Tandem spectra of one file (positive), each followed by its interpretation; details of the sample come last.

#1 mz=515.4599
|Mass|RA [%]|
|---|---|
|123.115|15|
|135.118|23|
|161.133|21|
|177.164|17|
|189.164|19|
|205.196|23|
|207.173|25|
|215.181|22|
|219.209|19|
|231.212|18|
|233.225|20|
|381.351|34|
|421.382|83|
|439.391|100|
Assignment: Ion formula probably C33H59N2O2+. Another ion of the same compound would help confirm this. (p = 0.79). It comes off at 849 s.
Peak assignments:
- 123.115 C9H15+
- 135.118 C10H15+
- 161.133 C12H17+
- 177.164 C13H21+
- 189.164 C14H21+
- 205.196 C15H25+
- 207.173 C14H23O+
- 215.181 C16H23+
- 219.209 C16H27+
- 231.212 C17H27+
- 233.225 C17H29+
- 439.391 C31H51O+ (loss of C2H8N2O)

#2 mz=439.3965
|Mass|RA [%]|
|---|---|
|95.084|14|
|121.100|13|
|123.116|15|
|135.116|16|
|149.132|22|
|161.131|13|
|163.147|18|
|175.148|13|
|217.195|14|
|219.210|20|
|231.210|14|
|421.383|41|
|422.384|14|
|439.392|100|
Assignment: The ion is C31H51O+. This scan alone may not settle the call. (p = 0.98). It comes off at 849 s.
Peak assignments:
- 95.084 C7H11+
- 121.100 C9H13+
- 123.116 C9H15+
- 135.116 C10H15+
- 149.132 C11H17+
- 161.131 C12H17+
- 163.147 C12H19+
- 175.148 C13H19+
- 217.195 C16H25+
- 219.210 C16H27+
- 231.210 C17H27+
- 421.383 C31H49+ (loss of H2O)
- 439.392 precursor

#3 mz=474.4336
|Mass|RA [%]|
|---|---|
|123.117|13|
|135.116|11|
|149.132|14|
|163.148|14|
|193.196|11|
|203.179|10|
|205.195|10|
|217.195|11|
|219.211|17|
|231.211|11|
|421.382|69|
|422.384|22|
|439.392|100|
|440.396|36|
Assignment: C31H56NO2+; most likely C31H52O2 as [M+NH4]+. No structure assigned. This scan alone may not settle the call. (p = 0.88). It comes off at 850 s.
Peak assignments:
- 123.117 C9H15+
- 135.116 C10H15+
- 149.132 C11H17+
- 163.148 C12H19+
- 193.196 C14H25+
- 203.179 C15H23+
- 205.195 C15H25+
- 217.195 C16H25+
- 219.211 C16H27+
- 231.211 C17H27+
- 421.382 C31H49+ (loss of 2 H2O + NH3)
- 439.392 C31H51O+ (loss of H2O + NH3)

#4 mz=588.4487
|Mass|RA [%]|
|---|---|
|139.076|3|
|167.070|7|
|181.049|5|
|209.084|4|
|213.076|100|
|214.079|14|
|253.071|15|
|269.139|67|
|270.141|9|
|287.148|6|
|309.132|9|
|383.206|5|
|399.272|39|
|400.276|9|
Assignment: Ion formula probably C32H62NO8+. This scan alone may not settle the call. (p = 0.74). It comes off at 851 s.
Peak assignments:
- 167.070 C9H11O3+
- 181.049 C9H9O4+
- 213.076 C10H13O5+
- 253.071 C12H13O6+
- 269.139 C14H21O5+
- 287.148 C14H23O6+
- 309.132 C16H21O6+
- 399.272 C22H39O6+ (loss of C10H23NO2)
Structure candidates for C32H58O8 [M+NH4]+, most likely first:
- tris(2-ethylhexyl) 2-acetyloxypropane-1,2,3-tricarboxylate, CCCCC(CC)COC(=O)CC(CC(=O)OCC(CC)CCCC)(OC(C)=O)C(=O)OCC(CC)CCCC, p=0.18
- other, p=0.82

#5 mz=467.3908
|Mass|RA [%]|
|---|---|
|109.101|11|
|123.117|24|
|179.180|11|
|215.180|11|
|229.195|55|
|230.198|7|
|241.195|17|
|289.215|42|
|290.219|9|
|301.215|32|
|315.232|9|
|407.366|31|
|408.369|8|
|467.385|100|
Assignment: Ion formula probably C32H51O2+. This scan alone may not settle the call. (p = 0.81). It comes off at 852 s.
Peak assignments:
- 109.101 C8H13+
- 123.117 C9H15+
- 179.180 C13H23+
- 215.180 C16H23+
- 229.195 C17H25+
- 241.195 C18H25+
- 289.215 C19H29O2+ (loss of C13H22)
- 301.215 C20H29O2+ (loss of C12H22)
- 315.232 C21H31O2+ (loss of C11H20)
- 407.366 C30H47+ (loss of C2H4O2)
- 467.385 precursor

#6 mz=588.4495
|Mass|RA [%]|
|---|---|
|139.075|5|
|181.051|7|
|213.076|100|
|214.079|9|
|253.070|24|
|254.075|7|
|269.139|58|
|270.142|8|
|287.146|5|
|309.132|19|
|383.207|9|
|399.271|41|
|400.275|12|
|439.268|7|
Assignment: Ion formula probably C32H62NO8+. This scan alone may not settle the call. (p = 0.72). It comes off at 852 s.
Peak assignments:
- 139.075 C8H11O2+
- 181.051 C9H9O4+
- 213.076 C10H13O5+
- 253.070 C12H13O6+
- 269.139 C14H21O5+
- 287.146 C14H23O6+
- 309.132 C16H21O6+
- 399.271 C22H39O6+ (loss of C10H23NO2)
Structure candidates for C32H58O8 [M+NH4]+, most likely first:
- tris(2-ethylhexyl) 2-acetyloxypropane-1,2,3-tricarboxylate, CCCCC(CC)COC(=O)CC(CC(=O)OCC(CC)CCCC)(OC(C)=O)C(=O)OCC(CC)CCCC, p=0.18
- other, p=0.82

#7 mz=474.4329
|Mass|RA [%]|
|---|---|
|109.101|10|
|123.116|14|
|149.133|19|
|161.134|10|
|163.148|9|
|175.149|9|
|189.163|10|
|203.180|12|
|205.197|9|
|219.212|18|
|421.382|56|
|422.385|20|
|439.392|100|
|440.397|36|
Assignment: C31H56NO2+; most likely C31H52O2 as [M+NH4]+. No structure assigned. This scan alone may not settle the call. (p = 0.84). It comes off at 852 s.
Peak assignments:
- 109.101 C8H13+
- 123.116 C9H15+
- 149.133 C11H17+
- 161.134 C12H17+
- 163.148 C12H19+
- 175.149 C13H19+
- 189.163 C14H21+
- 203.180 C15H23+
- 205.197 C15H25+
- 219.212 C16H27+
- 421.382 C31H49+ (loss of 2 H2O + NH3)
- 439.392 C31H51O+ (loss of H2O + NH3)

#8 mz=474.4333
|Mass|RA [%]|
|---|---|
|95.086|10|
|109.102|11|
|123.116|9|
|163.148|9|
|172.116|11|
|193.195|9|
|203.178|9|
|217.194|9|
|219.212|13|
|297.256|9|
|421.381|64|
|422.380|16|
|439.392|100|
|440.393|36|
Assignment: C31H56NO2+; most likely C31H52O2 as [M+NH4]+. No structure assigned. This scan alone may not settle the call. (p = 0.88). It comes off at 853 s.
Peak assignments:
- 95.086 C7H11+
- 109.102 C8H13+
- 123.116 C9H15+
- 163.148 C12H19+
- 193.195 C14H25+
- 203.178 C15H23+
- 217.194 C16H25+
- 219.212 C16H27+
- 421.381 C31H49+ (loss of 2 H2O + NH3)
- 422.380 C30H48N+ (loss of CH8O2)
- 439.392 C31H51O+ (loss of H2O + NH3)

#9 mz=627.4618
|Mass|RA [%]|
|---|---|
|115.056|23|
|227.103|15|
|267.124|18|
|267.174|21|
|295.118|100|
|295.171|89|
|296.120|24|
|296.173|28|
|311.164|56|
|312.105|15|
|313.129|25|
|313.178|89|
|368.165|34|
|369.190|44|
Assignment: Ion formula probably C39H63O6+. (p = 0.81). It comes off at 855 s.
Peak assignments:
- 115.056 C9H7+
- 267.124 C14H19O5+
- 267.174 C19H23O+
- 295.118 C15H19O6+
- 311.164 C20H23O3+
- 313.178 C20H25O3+

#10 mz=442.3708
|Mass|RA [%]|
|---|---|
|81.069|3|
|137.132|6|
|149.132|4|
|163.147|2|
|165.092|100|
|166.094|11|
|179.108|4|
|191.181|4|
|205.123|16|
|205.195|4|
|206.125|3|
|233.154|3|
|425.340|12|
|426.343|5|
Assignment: [M+NH4]+ of C29H44O2; a weak lead is alpha-Tocotrienol, CC(C)=CCCC(C)=CCCC(C)=CCCC1(C)CCc2c(C)c(O)c(C)c(C)c2O1 or something close to it. Likely class: Prenol lipids. (p = 0.52). It comes off at 858 s.
Peak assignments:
- 137.132 C10H17+
- 165.092 C10H13O2+
- 205.123 C13H17O2+
- 205.195 C15H25+
- 425.340 C29H45O2+ (loss of NH3)
Structure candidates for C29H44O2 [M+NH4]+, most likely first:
- alpha-Tocotrienol, CC(C)=CCCC(C)=CCCC(C)=CCCC1(C)CCc2c(C)c(O)c(C)c(C)c2O1, p=0.48
- COc1cc2c(c(C)c1C)OC(C)(CCC=C(C)CCC=C(C)CCC=C(C)C)CC2, p=0.03
- other, p=0.49

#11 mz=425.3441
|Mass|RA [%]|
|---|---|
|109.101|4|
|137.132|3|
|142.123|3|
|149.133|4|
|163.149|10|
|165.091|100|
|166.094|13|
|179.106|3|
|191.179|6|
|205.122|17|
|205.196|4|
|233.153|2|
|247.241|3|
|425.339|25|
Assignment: [M+H]+ of C29H44O2; a weak lead is alpha-Tocotrienol, CC(C)=CCCC(C)=CCCC(C)=CCCC1(C)CCc2c(C)c(O)c(C)c(C)c2O1 or something close to it. (p = 0.53). It comes off at 858 s.
Peak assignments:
- 163.149 C12H19+
- 165.091 C10H13O2+
- 191.179 C14H23+
- 205.122 C13H17O2+
- 205.196 C15H25+
- 425.339 precursor
Structure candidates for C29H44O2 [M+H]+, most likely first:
- alpha-Tocotrienol, CC(C)=CCCC(C)=CCCC(C)=CCCC1(C)CCc2c(C)c(O)c(C)c(C)c2O1, p=0.37
- C=C(CCC=C(C)CCC=C(C)CCC=C(C)C)CCc1c(C)c(O)c(C)c(C)c1O, p=0.08
- COc1cc2c(c(C)c1C)OC(C)(CCC=C(C)CCC=C(C)CCC=C(C)C)CC2, p=0.04
- other, p=0.51

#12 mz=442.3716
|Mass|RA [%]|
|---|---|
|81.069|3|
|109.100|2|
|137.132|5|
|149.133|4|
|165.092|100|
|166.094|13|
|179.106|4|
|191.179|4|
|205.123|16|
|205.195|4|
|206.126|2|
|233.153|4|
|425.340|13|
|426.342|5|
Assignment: [M+NH4]+ of C29H44O2; a weak lead is alpha-Tocotrienol, CC(C)=CCCC(C)=CCCC(C)=CCCC1(C)CCc2c(C)c(O)c(C)c(C)c2O1 or something close to it. Likely class: Prenol lipids. (p = 0.52). It comes off at 859 s.
Peak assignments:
- 137.132 C10H17+
- 165.092 C10H13O2+
- 205.123 C13H17O2+
- 233.153 C15H21O2+
- 425.340 C29H45O2+ (loss of NH3)
Structure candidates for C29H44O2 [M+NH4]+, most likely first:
- alpha-Tocotrienol, CC(C)=CCCC(C)=CCCC(C)=CCCC1(C)CCc2c(C)c(O)c(C)c(C)c2O1, p=0.48
- COc1cc2c(c(C)c1C)OC(C)(CCC=C(C)CCC=C(C)CCC=C(C)C)CC2, p=0.03
- other, p=0.49

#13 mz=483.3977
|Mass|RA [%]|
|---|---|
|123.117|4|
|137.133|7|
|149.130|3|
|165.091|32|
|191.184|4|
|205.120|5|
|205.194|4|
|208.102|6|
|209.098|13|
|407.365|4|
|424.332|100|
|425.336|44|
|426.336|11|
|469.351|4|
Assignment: Ion formula probably C31H51N2O2+. Another ion of the same compound would help confirm this. (p = 0.63). It comes off at 861 s.
Peak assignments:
- 137.133 C10H17+
- 165.091 C10H13O2+
- 205.120 C13H17O2+
- 209.098 C15H13O+

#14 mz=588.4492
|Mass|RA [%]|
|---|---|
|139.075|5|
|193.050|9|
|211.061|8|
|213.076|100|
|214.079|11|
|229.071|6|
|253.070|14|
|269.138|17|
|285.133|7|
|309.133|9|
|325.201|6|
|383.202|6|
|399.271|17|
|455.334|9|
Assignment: C32H62NO8+; most likely C32H58O8 as [M+NH4]+. No structure assigned. This scan alone may not settle the call. (p = 0.72). It comes off at 861 s.
Peak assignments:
- 139.075 C8H11O2+
- 193.050 C10H9O4+
- 211.061 C10H11O5+
- 213.076 C10H13O5+
- 229.071 C10H13O6+
- 253.070 C12H13O6+
- 269.138 C14H21O5+
- 285.133 C14H21O6+
- 309.133 C16H21O6+
- 399.271 C22H39O6+ (loss of C10H23NO2)
- 455.334 C26H47O6+ (loss of C6H15NO2)
Structure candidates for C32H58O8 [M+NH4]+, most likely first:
- tris(2-ethylhexyl) 2-acetyloxypropane-1,2,3-tricarboxylate, CCCCC(CC)COC(=O)CC(CC(=O)OCC(CC)CCCC)(OC(C)=O)C(=O)OCC(CC)CCCC, p=0.21
- other, p=0.79

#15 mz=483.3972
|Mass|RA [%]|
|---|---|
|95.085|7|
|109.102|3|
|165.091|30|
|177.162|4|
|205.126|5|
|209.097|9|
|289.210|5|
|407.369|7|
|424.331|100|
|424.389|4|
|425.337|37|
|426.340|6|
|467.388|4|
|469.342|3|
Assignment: Ion formula probably C31H51N2O2+. Another ion of the same compound would help confirm this. (p = 0.81). It comes off at 862 s.
Peak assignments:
- 95.085 C7H11+
- 165.091 C10H13O2+
- 209.097 C15H13O+
- 407.369 C30H47+ (loss of CH4N2O2)
- 424.389 C30H50N+ (loss of CHNO2)

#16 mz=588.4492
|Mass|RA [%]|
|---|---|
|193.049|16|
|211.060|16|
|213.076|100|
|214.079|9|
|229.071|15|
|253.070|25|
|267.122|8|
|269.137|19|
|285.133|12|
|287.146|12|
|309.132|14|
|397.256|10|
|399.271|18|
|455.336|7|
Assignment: C32H62NO8+; most likely C32H58O8 as [M+NH4]+. No structure assigned. (p = 0.75). It comes off at 863 s.
Peak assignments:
- 193.049 C10H9O4+
- 211.060 C10H11O5+
- 213.076 C10H13O5+
- 229.071 C10H13O6+
- 253.070 C12H13O6+
- 267.122 C14H19O5+
- 269.137 C14H21O5+
- 285.133 C14H21O6+
- 287.146 C14H23O6+
- 309.132 C16H21O6+
- 399.271 C22H39O6+ (loss of C10H23NO2)
- 455.336 C26H47O6+ (loss of C6H15NO2)
Structure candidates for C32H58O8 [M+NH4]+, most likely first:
- tris(2-ethylhexyl) 2-acetyloxypropane-1,2,3-tricarboxylate, CCCCC(CC)COC(=O)CC(CC(=O)OCC(CC)CCCC)(OC(C)=O)C(=O)OCC(CC)CCCC, p=0.29
- other, p=0.71

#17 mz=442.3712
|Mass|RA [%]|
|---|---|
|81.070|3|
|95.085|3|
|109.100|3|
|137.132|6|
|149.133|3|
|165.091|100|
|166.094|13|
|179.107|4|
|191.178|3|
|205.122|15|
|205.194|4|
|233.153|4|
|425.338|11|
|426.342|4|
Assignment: [M+NH4]+ of C29H44O2; a weak lead is alpha-Tocotrienol, CC(C)=CCCC(C)=CCCC(C)=CCCC1(C)CCc2c(C)c(O)c(C)c(C)c2O1 or something close to it. (p = 0.52). It comes off at 864 s.
Peak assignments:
- 137.132 C10H17+
- 165.091 C10H13O2+
- 205.122 C13H17O2+
- 205.194 C15H25+
- 425.338 C29H45O2+ (loss of NH3)
Structure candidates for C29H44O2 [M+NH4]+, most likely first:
- alpha-Tocotrienol, CC(C)=CCCC(C)=CCCC(C)=CCCC1(C)CCc2c(C)c(O)c(C)c(C)c2O1, p=0.48
- COc1cc2c(c(C)c1C)OC(C)(CCC=C(C)CCC=C(C)CCC=C(C)C)CC2, p=0.03
- other, p=0.49

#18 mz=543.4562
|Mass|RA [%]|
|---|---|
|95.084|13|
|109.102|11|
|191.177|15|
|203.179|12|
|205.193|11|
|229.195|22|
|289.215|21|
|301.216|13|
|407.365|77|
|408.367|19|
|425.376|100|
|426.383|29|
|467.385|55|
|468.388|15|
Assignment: Ion formula probably C34H59N2O3+. Another ion of the same compound would help confirm this. (p = 0.79). It comes off at 864 s.
Peak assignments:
- 95.084 C7H11+
- 109.102 C8H13+
- 203.179 C15H23+
- 205.193 C15H25+
- 229.195 C17H25+
- 289.215 C19H29O2+
- 301.216 C20H29O2+
- 467.385 C32H51O2+ (loss of C2H8N2O)

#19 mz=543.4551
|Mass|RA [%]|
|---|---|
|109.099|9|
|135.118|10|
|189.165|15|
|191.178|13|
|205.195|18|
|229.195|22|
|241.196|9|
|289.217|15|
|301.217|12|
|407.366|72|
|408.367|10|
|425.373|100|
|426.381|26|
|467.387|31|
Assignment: Ion formula probably C34H59N2O3+. Another ion of the same compound would help confirm this. (p = 0.79). It comes off at 866 s.
Peak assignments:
- 109.099 C8H13+
- 135.118 C10H15+
- 189.165 C14H21+
- 191.178 C14H23+
- 205.195 C15H25+
- 229.195 C17H25+
- 241.196 C18H25+
- 289.217 C19H29O2+
- 301.217 C20H29O2+
- 467.387 C32H51O2+ (loss of C2H8N2O)

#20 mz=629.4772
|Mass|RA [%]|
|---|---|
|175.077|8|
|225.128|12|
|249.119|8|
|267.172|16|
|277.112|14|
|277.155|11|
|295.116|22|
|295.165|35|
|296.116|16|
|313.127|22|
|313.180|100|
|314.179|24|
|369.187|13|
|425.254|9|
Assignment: Ion formula probably C34H65N2O8+. Another ion of the same compound would help confirm this. (p = 0.60). It comes off at 866 s.
Peak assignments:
- 175.077 C11H11O2+
- 225.128 C16H17O+
- 313.127 C15H21O7+
- 313.180 C20H25O3+
- 314.179 C12H28NO8+

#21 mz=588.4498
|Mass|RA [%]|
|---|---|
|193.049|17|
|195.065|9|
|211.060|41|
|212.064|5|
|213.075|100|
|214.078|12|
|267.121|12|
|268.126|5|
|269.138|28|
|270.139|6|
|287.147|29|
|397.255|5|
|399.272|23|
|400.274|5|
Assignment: C32H62NO8+; most likely C32H58O8 as [M+NH4]+. No structure assigned. (p = 0.77). It comes off at 867 s.
Peak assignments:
- 193.049 C10H9O4+
- 195.065 C10H11O4+
- 211.060 C10H11O5+
- 213.075 C10H13O5+
- 267.121 C14H19O5+
- 269.138 C14H21O5+
- 287.147 C14H23O6+
- 399.272 C22H39O6+ (loss of C10H23NO2)
Structure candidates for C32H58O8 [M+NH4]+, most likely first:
- tris(2-ethylhexyl) 2-acetyloxypropane-1,2,3-tricarboxylate, CCCCC(CC)COC(=O)CC(CC(=O)OCC(CC)CCCC)(OC(C)=O)C(=O)OCC(CC)CCCC, p=0.29
- other, p=0.71

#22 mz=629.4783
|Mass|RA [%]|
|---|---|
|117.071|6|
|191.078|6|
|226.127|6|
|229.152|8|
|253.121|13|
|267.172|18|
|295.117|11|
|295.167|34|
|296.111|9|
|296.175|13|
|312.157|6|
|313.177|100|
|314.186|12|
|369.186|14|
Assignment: Ion formula probably C34H65N2O8+. Another ion of the same compound would help confirm this. (p = 0.60). It comes off at 867 s.
Peak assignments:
- 117.071 C9H9+
- 226.127 C8H20NO6+
- 229.152 C11H21N2O3+
- 295.117 C15H19O6+
- 296.111 C14H18NO6+
- 312.157 C19H22NO3+

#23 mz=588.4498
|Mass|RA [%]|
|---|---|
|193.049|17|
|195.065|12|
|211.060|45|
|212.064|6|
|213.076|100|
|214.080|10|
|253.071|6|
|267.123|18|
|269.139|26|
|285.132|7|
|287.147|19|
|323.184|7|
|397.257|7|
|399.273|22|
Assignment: C32H62NO8+; most likely C32H58O8 as [M+NH4]+. No structure assigned. (p = 0.77). It comes off at 869 s.
Peak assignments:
- 193.049 C10H9O4+
- 195.065 C10H11O4+
- 211.060 C10H11O5+
- 213.076 C10H13O5+
- 253.071 C12H13O6+
- 267.123 C14H19O5+
- 269.139 C14H21O5+
- 285.132 C14H21O6+
- 287.147 C14H23O6+
- 323.184 C18H27O5+
- 399.273 C22H39O6+ (loss of C10H23NO2)
Structure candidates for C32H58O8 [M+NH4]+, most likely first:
- tris(2-ethylhexyl) 2-acetyloxypropane-1,2,3-tricarboxylate, CCCCC(CC)COC(=O)CC(CC(=O)OCC(CC)CCCC)(OC(C)=O)C(=O)OCC(CC)CCCC, p=0.29
- other, p=0.71

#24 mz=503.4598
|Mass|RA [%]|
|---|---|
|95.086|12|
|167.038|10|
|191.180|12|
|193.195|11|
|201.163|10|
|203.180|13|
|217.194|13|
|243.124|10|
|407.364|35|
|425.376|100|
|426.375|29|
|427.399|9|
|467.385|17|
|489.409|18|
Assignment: Small ions: 95.086 C7H11+. No formula scored well. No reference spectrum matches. It comes off at 870 s.

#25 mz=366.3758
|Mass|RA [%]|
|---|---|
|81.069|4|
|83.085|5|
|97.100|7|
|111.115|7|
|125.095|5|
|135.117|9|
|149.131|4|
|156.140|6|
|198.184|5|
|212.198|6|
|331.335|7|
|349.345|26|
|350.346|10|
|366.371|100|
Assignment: Tentatively the lipid FA 24:1 amide (C24H47NO, [M+H]+). (p = 0.61). It comes off at 871 s.
Peak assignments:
- 81.069 C6H9+
- 83.085 C6H11+
- 97.100 C7H13+
- 111.115 C8H15+
- 125.095 C8H13O+
- 135.117 C10H15+
- 149.131 C11H17+
- 156.140 C9H18NO+
- 198.184 C12H24NO+ (loss of C12H24)
- 212.198 C13H26NO+ (loss of C11H22)
- 331.335 C24H43+ (loss of H2O + NH3)
- 349.345 C24H45O+ (loss of NH3)
- 366.371 precursor

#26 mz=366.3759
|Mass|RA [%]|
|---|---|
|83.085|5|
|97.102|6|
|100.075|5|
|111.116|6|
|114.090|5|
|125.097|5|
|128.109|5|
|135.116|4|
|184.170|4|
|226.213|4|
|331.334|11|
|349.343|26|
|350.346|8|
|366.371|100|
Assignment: Tentatively the lipid FA 24:1 amide (C24H47NO, [M+H]+). (p = 0.61). It comes off at 871 s.
Peak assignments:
- 83.085 C6H11+
- 97.102 C7H13+
- 100.075 C5H10NO+
- 111.116 C8H15+
- 114.090 C6H12NO+
- 125.097 C8H13O+
- 135.116 C10H15+
- 184.170 C11H22NO+ (loss of C13H26)
- 331.334 C24H43+ (loss of H2O + NH3)
- 349.343 C24H45O+ (loss of NH3)
- 366.371 precursor

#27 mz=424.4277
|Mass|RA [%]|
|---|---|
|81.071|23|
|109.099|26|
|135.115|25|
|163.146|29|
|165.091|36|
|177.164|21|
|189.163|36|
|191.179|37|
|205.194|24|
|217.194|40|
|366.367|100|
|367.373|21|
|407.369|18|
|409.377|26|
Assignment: Small ions: 81.071 C6H9+. No formula scored well. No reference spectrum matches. It comes off at 872 s.

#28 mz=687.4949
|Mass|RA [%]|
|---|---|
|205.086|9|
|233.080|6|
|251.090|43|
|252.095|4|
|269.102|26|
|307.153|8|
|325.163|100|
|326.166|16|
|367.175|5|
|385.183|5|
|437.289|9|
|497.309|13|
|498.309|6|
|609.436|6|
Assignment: Ranked ion formulas (unconfirmed): C38H72O8P+ (score 0.17, explains 100%). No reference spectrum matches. It comes off at 873 s.

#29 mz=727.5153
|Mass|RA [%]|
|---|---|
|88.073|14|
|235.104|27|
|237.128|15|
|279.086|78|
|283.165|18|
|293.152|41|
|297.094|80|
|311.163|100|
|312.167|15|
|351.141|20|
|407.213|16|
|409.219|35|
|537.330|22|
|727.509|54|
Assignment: No formula scored well. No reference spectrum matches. It comes off at 878 s.

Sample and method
Species: Euphorbia abdelkuri
Instrument: Maxis II q-TOF
Study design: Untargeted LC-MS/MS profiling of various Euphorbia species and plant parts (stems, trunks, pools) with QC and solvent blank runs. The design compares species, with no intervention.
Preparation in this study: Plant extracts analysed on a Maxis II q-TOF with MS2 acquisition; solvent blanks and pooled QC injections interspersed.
Title: Various plant parts
Repository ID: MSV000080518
